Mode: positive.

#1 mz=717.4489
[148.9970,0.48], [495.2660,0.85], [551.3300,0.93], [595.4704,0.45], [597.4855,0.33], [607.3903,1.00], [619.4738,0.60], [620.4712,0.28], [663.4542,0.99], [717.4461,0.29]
Tentative composition C39H67NaO8P+. A better scan would help confirm this. It comes off at 710 s.

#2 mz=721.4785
[148.9975,1.00] "C2H7NaO4P+", [167.0084,0.11] "C2H9NaO5P+", [573.4889,0.18] "C37H65O4+ (C2H6NaO4P lost)", [577.5166,0.17], [595.4684,0.33], [596.4760,0.17], [597.4839,0.18] "C37H66NaO4+ (C2H5O4P lost)", [599.5037,0.36] "C37H68NaO4+ (C2H3O4P lost)", [685.4330,0.13], [721.4791,0.55] "C39H71NaO8P+ precursor"
Tentative composition C39H71NaO8P+. It comes off at 714 s.
Candidates for C39H71O8P [M+Na]+, with the chance of each: CCC=CCC=CCC=CCCCCCCCC(=O)OC(COC(=O)CCCCCCCCCCCCCCC)COP(=O)(O)OCC (0.25) | CCCC=CCC=CCCCCCCCC(=O)OC(COC(=O)CCCCCCCC=CCCCCCCCC)COP(=O)(O)OCC (0.10) | CCCCC=CCCCCCCCC(=O)OCC(COP(=O)(O)OCC)OC(=O)CCCCCCCCCC=CCC=CCCCCC (0.08) | CCCC=CCCCCCCCC(=O)OCC(COP(=O)(O)OCC)OC(=O)CCCCCCCCCC=CCC=CCCCCCC (0.03) | none of these (0.54)

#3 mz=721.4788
[148.9977,1.00] "C2H7NaO4P+", [167.0088,0.10] "C2H9NaO5P+", [573.4882,0.15], [575.5065,0.12] "C37H67O4+ (C2H4NaO4P lost)", [577.5205,0.19] "C37H69O4+ (C2H2NaO4P lost)", [595.4705,0.37], [596.4747,0.13], [597.4834,0.14], [599.5002,0.26] "C37H68NaO4+ (C2H3O4P lost)", [721.4794,0.42] "C39H71NaO8P+ precursor"
Tentative composition C39H71NaO8P+. It comes off at 715 s.
Candidates for C39H71O8P [M+Na]+, with the chance of each: CCC=CCC=CCC=CCCCCCCCC(=O)OC(COC(=O)CCCCCCCCCCCCCCC)COP(=O)(O)OCC (0.25) | CCCC=CCC=CCCCCCCCC(=O)OC(COC(=O)CCCCCCCC=CCCCCCCCC)COP(=O)(O)OCC (0.10) | CCCCC=CCCCCCCCC(=O)OCC(COP(=O)(O)OCC)OC(=O)CCCCCCCCCC=CCC=CCCCCC (0.08) | CCCC=CCCCCCCCC(=O)OCC(COP(=O)(O)OCC)OC(=O)CCCCCCCCCC=CCC=CCCCCCC (0.03) | none of these (0.54)

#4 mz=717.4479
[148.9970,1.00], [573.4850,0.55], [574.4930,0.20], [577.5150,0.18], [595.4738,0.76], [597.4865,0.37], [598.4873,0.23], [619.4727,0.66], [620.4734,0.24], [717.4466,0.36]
C39H67NaO8P+; most likely C39H67O8P as [M+Na]+. No structure assigned. It comes off at 716 s.

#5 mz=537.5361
[281.2956,0.17] "C18H37N2+", [282.2796,1.00] "C18H36NO+", [283.2824,0.19], [284.2892,0.02], [299.3062,0.22] "C18H39N2O+", [300.3087,0.05], [535.3250,0.05], [537.5359,0.05] "C34H69N2O2+ precursor"
Tentatively N-[2-(hexadecanoylamino)ethyl]hexadecanamide, CCCCCCCCCCCCCCCC(=O)NCCNC(=O)CCCCCCCCCCCCCCC or a related isomer (C34H68N2O2, [M+H]+). Likely class: Fatty Acyls. It comes off at 717 s.
Candidates for C34H68N2O2 [M+H]+, with the chance of each: N-[2-(hexadecanoylamino)ethyl]hexadecanamide, CCCCCCCCCCCCCCCC(=O)NCCNC(=O)CCCCCCCCCCCCCCC (0.68) | none of these (0.32)

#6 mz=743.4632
[148.9974,1.00] "C2H7NaO4P+", [167.0078,0.11] "C2H9NaO5P+", [465.2379,0.16] "C23H39NaO6P+", [595.4720,0.28], [596.4750,0.13], [599.5024,0.09], [617.4554,0.73], [618.4563,0.34], [621.4863,0.12] "C39H66NaO4+ (C2H3O4P lost)", [743.4619,0.86]
Tentatively CCC=CCC=CCC=CCCCCCCCC(=O)OCC(COP(=O)(O)OCC)OC(=O)CCCCCCCC=CCC=CCC=CCC or a related isomer (C41H69O8P, [M+Na]+). Likely class: Glycerophospholipids. It comes off at 722 s.
Candidates for C41H69O8P [M+Na]+, with the chance of each: CCC=CCC=CCC=CCCCCCCCC(=O)OCC(COP(=O)(O)OCC)OC(=O)CCCCCCCC=CCC=CCC=CCC (0.52) | CCC=CCC=CCC=CCCCCCCCCCC(=O)OC(COC(=O)CCCCCC=CCC=CCC=CCC)COP(=O)(O)OCC (0.11) | none of these (0.37)

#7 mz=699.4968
[148.9975,0.68], [261.2227,0.15], [549.4835,0.14], [571.4679,0.24], [573.4902,1.00] "C37H65O4+ (C2H7O4P lost)", [574.4945,0.52] "C37H66O4+•", [575.5027,0.36] "C37H67O4+ (C2H5O4P lost)", [576.5055,0.16], [577.5160,0.34], [697.4783,0.26]
C39H72O8P+; most likely C39H71O8P as [M+H]+. No structure assigned. Likely class: Glycerophospholipids. This ion alone may not settle the call. It comes off at 726 s.

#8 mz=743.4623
[148.9977,1.00] "C2H7NaO4P+", [167.0072,0.06], [465.2390,0.15], [595.4730,0.24] "C39H63O4+ (C2H6NaO4P lost)", [596.4762,0.11], [617.4542,0.63], [618.4581,0.29], [619.4592,0.05], [621.4858,0.06] "C39H66NaO4+ (C2H3O4P lost)", [743.4629,0.68] "C41H69NaO8P+ precursor"
Tentatively CCC=CCC=CCC=CCCCCCCCC(=O)OCC(COP(=O)(O)OCC)OC(=O)CCCCCCCC=CCC=CCC=CCC or a related isomer (C41H69O8P, [M+Na]+). Likely class: Glycerophospholipids. It comes off at 727 s.
Candidates for C41H69O8P [M+Na]+, with the chance of each: CCC=CCC=CCC=CCCCCCCCC(=O)OCC(COP(=O)(O)OCC)OC(=O)CCCCCCCC=CCC=CCC=CCC (0.52) | CCC=CCC=CCC=CCCCCCCCCCC(=O)OC(COC(=O)CCCCCC=CCC=CCC=CCC)COP(=O)(O)OCC (0.11) | none of these (0.37)

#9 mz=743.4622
[148.9973,1.00] "C2H7NaO4P+", [167.0092,0.07], [465.2389,0.17], [595.4722,0.28], [596.4741,0.12], [617.4547,0.78], [618.4590,0.37], [619.4615,0.07], [621.4861,0.09] "C39H66NaO4+ (C2H3O4P lost)", [743.4634,0.83] "C41H69NaO8P+ precursor"
Tentatively CCC=CCC=CCC=CCCCCCCCC(=O)OCC(COP(=O)(O)OCC)OC(=O)CCCCCCCC=CCC=CCC=CCC or a related isomer (C41H69O8P, [M+Na]+). Likely class: Glycerophospholipids. It comes off at 734 s.
Candidates for C41H69O8P [M+Na]+, with the chance of each: CCC=CCC=CCC=CCCCCCCCC(=O)OCC(COP(=O)(O)OCC)OC(=O)CCCCCCCC=CCC=CCC=CCC (0.52) | CCC=CCC=CCC=CCCCCCCCCCC(=O)OC(COC(=O)CCCCCC=CCC=CCC=CCC)COP(=O)(O)OCC (0.11) | none of these (0.37)

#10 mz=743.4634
[148.9977,1.00] "C2H7NaO4P+", [167.0080,0.08] "C2H9NaO5P+", [465.2378,0.16] "C23H39NaO6P+", [595.4744,0.26] "C39H63O4+ (C2H6NaO4P lost)", [596.4759,0.12], [617.4554,0.73], [618.4588,0.33], [619.4615,0.06], [621.4878,0.06] "C39H66NaO4+ (C2H3O4P lost)", [743.4636,0.77] "C41H69NaO8P+ precursor"
Tentatively CCC=CCC=CCC=CCCCCCCCC(=O)OCC(COP(=O)(O)OCC)OC(=O)CCCCCCCC=CCC=CCC=CCC or a related isomer (C41H69O8P, [M+Na]+). Likely class: Glycerophospholipids. It comes off at 735 s.
Candidates for C41H69O8P [M+Na]+, with the chance of each: CCC=CCC=CCC=CCCCCCCCC(=O)OCC(COP(=O)(O)OCC)OC(=O)CCCCCCCC=CCC=CCC=CCC (0.52) | CCC=CCC=CCC=CCCCCCCCCCC(=O)OC(COC(=O)CCCCCC=CCC=CCC=CCC)COP(=O)(O)OCC (0.11) | none of these (0.37)

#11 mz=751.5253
[148.9974,1.00] "C2H7NaO4P+", [469.2716,0.11] "C25H42O6P+", [603.5366,0.15] "C39H71O4+ (C2H6NaO4P lost)", [622.4911,0.31], [623.5019,0.17], [625.5184,0.27], [626.5233,0.14] "C39H71NaO4+•", [748.4936,0.31], [749.5079,0.35], [751.5254,0.52] "C41H77NaO8P+ precursor"
C41H77NaO8P+; most likely C41H77O8P as [M+Na]+. No structure assigned. It comes off at 736 s.
Candidates for C41H77O8P [M+Na]+, with the chance of each: CCCCCCCCC=CCCCCCCCC(=O)OCC(COP(=O)(O)OCC)OC(=O)CCCCCCCC=CCCCCCCCC (0.30) | CCCCCCCCC=CCCCCCCCC(=O)OCC(COP(=O)(OC)OC)OC(=O)CCCCCCCC=CCCCCCCCC (0.07) | none of these (0.63)

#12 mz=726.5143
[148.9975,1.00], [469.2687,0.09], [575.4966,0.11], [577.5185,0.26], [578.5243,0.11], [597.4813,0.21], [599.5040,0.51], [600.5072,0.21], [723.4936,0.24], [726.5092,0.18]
Tentative composition C39H75NaO8P+. The selected precursor is its M+1 isotope peak. It comes off at 742 s.

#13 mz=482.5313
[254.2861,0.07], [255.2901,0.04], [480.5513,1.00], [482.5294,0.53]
Reads as inorganic or metal-containing ion. It comes off at 745 s.

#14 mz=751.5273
[148.9977,1.00] "C2H7NaO4P+", [600.5037,0.13], [603.5377,0.14] "C39H71O4+ (C2H6NaO4P lost)", [622.4914,0.32], [623.5028,0.18], [625.5162,0.38], [626.5162,0.14], [748.4966,0.45], [749.5084,0.31], [751.5252,0.67] "C41H77NaO8P+ precursor"
C41H77NaO8P+; most likely C41H77O8P as [M+Na]+. No structure assigned. It comes off at 747 s.
Candidates for C41H77O8P [M+Na]+, with the chance of each: CCCCCCCCC=CCCCCCCCC(=O)OCC(COP(=O)(O)OCC)OC(=O)CCCCCCCC=CCCCCCCCC (0.30) | CCCCCCCCC=CCCCCCCCC(=O)OCC(COP(=O)(OC)OC)OC(=O)CCCCCCCC=CCCCCCCCC (0.07) | none of these (0.63)

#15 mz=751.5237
[148.9976,1.00] "C2H7NaO4P+", [600.5115,0.12], [603.5379,0.28] "C39H71O4+ (C2H6NaO4P lost)", [622.4887,0.36], [623.5003,0.29], [625.5173,0.39], [626.5160,0.17], [748.4988,0.61], [749.5077,0.39], [751.5229,0.57] "C41H77NaO8P+ precursor"
C41H77NaO8P+; most likely C41H77O8P as [M+Na]+. No structure assigned. Likely class: Glycerophospholipids. It comes off at 748 s.
Candidates for C41H77O8P [M+Na]+, with the chance of each: CCCCCCCCC=CCCCCCCCC(=O)OCC(COP(=O)(O)OCC)OC(=O)CCCCCCCC=CCCCCCCCC (0.30) | CCCCCCCCC=CCCCCCCCC(=O)OCC(COP(=O)(OC)OC)OC(=O)CCCCCCCC=CCCCCCCCC (0.07) | none of these (0.63)

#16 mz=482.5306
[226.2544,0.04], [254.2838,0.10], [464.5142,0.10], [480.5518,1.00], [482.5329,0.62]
Reads as inorganic or metal-containing ion. It comes off at 749 s.

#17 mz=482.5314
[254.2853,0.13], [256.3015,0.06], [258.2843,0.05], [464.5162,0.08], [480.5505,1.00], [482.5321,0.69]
Reads as inorganic or metal-containing ion. It comes off at 753 s.

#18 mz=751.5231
[148.9973,1.00] "C2H7NaO4P+", [469.2671,0.15], [603.5328,0.21] "C37H72NaO4+ (C4H5O4P lost)", [622.4880,0.26], [623.4936,0.20], [625.5170,0.33], [626.5244,0.22] "C39H71NaO4+•", [748.4974,0.52], [749.5033,0.34], [751.5237,0.59] "C41H77NaO8P+ precursor"
C41H77NaO8P+; most likely C41H77O8P as [M+Na]+. No structure assigned. Likely class: Glycerophospholipids. It comes off at 762 s.
Candidates for C41H77O8P [M+Na]+, with the chance of each: CCCCCCCCC=CCCCCCCCC(=O)OCC(COP(=O)(O)OCC)OC(=O)CCCCCCCC=CCCCCCCCC (0.30) | CCCCCCCCC=CCCCCCCCC(=O)OCC(COP(=O)(OC)OC)OC(=O)CCCCCCCC=CCCCCCCCC (0.07) | none of these (0.63)

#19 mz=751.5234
[148.9983,1.00] "C2H7NaO4P+", [600.5041,0.14], [603.5369,0.21] "C39H71O4+ (C2H6NaO4P lost)", [622.4857,0.30], [623.4955,0.20], [625.5142,0.28], [626.5179,0.17], [748.4999,0.42], [749.5074,0.29], [751.5258,0.36] "C41H77NaO8P+ precursor"
C41H77NaO8P+; most likely C41H77O8P as [M+Na]+. No structure assigned. Likely class: Glycerophospholipids. It comes off at 765 s.
Candidates for C41H77O8P [M+Na]+, with the chance of each: CCCCCCCCC=CCCCCCCCC(=O)OCC(COP(=O)(O)OCC)OC(=O)CCCCCCCC=CCCCCCCCC (0.30) | CCCCCCCCC=CCCCCCCCC(=O)OCC(COP(=O)(OC)OC)OC(=O)CCCCCCCC=CCCCCCCCC (0.07) | none of these (0.63)

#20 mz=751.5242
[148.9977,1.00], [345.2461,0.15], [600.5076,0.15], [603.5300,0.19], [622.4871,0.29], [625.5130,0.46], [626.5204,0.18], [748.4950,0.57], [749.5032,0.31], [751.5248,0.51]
C41H77NaO8P+; most likely C41H77O8P as [M+Na]+. No structure assigned. It comes off at 767 s.

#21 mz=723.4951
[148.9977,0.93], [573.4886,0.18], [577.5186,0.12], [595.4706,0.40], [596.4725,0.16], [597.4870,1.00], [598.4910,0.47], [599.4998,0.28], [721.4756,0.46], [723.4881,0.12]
Tentative composition C41H72O8P+. This ion alone may not settle the call. It comes off at 771 s.

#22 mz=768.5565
[183.0427,0.07] "C5H12O5P+", [261.2201,0.05], [325.2159,0.07] "C22H29O2+", [335.2572,0.08] "C21H35O3+", [337.2730,0.14] "C21H37O3+", [487.2199,0.07], [489.2358,0.06], [597.4902,1.00] "C39H65O4+ (C4H14NO4P lost)", [598.4907,0.31], [599.4987,0.18]
Tentative composition C43H79NO8P+. It comes off at 777 s.

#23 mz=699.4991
[121.1017,0.17] "C9H13+", [148.9974,0.59], [313.2743,0.16] "C19H37O3+", [571.4695,0.37], [573.4908,1.00] "C37H65O4+ (C2H7O4P lost)", [574.4935,0.43], [575.5041,0.18] "C37H67O4+ (C2H5O4P lost)", [577.5194,0.34] "C37H69O4+ (C2H3O4P lost)", [697.4860,0.22], [699.4923,0.17]
Tentative composition C39H72O8P+. This ion alone may not settle the call. It comes off at 778 s.

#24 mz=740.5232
[148.9976,1.00], [167.0080,0.09], [465.2377,0.08], [467.2552,0.08] "C25H40O6P+", [597.4885,0.68], [598.4916,0.16], [599.4974,0.06], [617.4547,0.06] "C34H66O7P+ (C7H9NO lost)", [619.4706,0.92] "C34H68O7P+ (C7H7NO lost)", [620.4760,0.09]
Tentative composition C41H75NO8P+. Likely class: Glycerophospholipids. It comes off at 779 s.

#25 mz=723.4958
[148.9973,0.42] "C2H7NaO4P+", [183.0424,0.08], [335.2576,0.07] "C21H35O3+", [337.2733,0.10] "C21H37O3+", [595.4692,0.19], [596.4728,0.07], [597.4880,1.00], [598.4899,0.46], [599.4985,0.20], [721.4761,0.22]
Tentatively 1-palmitoyl-2-linoleoyl-glycero-3-phosphoethanol, CCCCCC=CCC=CCCCCCCCC(=O)OC(COC(=O)CCCCCCCCCCCCCCC)COP(=O)(O)OCC or a related isomer (C39H73O8P, [M+Na]+). A better scan would help confirm this. It comes off at 783 s.
Candidates for C39H73O8P [M+Na]+, with the chance of each: 1-palmitoyl-2-linoleoyl-glycero-3-phosphoethanol, CCCCCC=CCC=CCCCCCCCC(=O)OC(COC(=O)CCCCCCCCCCCCCCC)COP(=O)(O)OCC (0.15) | CCCCCC=CCC=CCCCCCCCC(=O)OC(COC(=O)C(C)CCCCCCCCCCCCC)COP(=O)(O)OCC (0.06) | CCCC=CCC=CCCCCCCCC(=O)OC(COC(=O)CCCCCCCCCCCCCCCCC)COP(=O)(O)OCC (0.05) | CCCCC=CCC=CCCCCCCCC(=O)OC(COC(=O)CCCCCCCCCCCCCCCC)COP(=O)(O)OCC (0.04) | none of these (0.70)

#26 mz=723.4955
[148.9978,0.31] "C2H7NaO4P+", [183.0426,0.08], [261.2215,0.08] "C18H29O+", [335.2590,0.08] "C21H35O3+", [337.2742,0.08] "C21H37O3+", [595.4691,0.18], [597.4886,1.00], [598.4915,0.48], [599.4983,0.20], [721.4780,0.19]
Tentatively 1-palmitoyl-2-linoleoyl-glycero-3-phosphoethanol, CCCCCC=CCC=CCCCCCCCC(=O)OC(COC(=O)CCCCCCCCCCCCCCC)COP(=O)(O)OCC or a related isomer (C39H73O8P, [M+Na]+). A better scan would help confirm this. It comes off at 785 s.
Candidates for C39H73O8P [M+Na]+, with the chance of each: 1-palmitoyl-2-linoleoyl-glycero-3-phosphoethanol, CCCCCC=CCC=CCCCCCCCC(=O)OC(COC(=O)CCCCCCCCCCCCCCC)COP(=O)(O)OCC (0.15) | CCCCCC=CCC=CCCCCCCCC(=O)OC(COC(=O)C(C)CCCCCCCCCCCCC)COP(=O)(O)OCC (0.06) | CCCC=CCC=CCCCCCCCC(=O)OC(COC(=O)CCCCCCCCCCCCCCCCC)COP(=O)(O)OCC (0.05) | CCCCC=CCC=CCCCCCCCC(=O)OC(COC(=O)CCCCCCCCCCCCCCCC)COP(=O)(O)OCC (0.04) | none of these (0.70)

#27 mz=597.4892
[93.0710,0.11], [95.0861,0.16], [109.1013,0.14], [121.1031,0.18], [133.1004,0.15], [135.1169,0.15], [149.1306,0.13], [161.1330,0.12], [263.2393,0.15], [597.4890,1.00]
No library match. No confident formula. By mass alone: 161.1330 C12H17+, 135.1169 C10H15+, 109.1013 C8H13+, 95.0861 C7H11+. It comes off at 785 s.

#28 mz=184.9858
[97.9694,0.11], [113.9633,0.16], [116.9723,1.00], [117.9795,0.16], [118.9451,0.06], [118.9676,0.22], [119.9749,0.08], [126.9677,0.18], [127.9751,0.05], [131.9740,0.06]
Reads as inorganic or metal-containing ion. It comes off at 795 s.

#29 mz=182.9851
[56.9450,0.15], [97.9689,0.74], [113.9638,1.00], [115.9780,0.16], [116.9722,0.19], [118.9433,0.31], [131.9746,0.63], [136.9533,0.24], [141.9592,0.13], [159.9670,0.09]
Reads as inorganic or metal-containing ion. It comes off at 806 s.

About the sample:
Source given for the study: food metagenome
MS platform: maXis
Study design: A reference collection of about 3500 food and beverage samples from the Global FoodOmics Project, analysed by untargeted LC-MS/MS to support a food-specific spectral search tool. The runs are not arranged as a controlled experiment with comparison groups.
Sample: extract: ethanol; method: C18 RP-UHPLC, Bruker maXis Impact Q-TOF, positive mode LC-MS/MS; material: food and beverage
Project: Global Foodomics dataset 3500
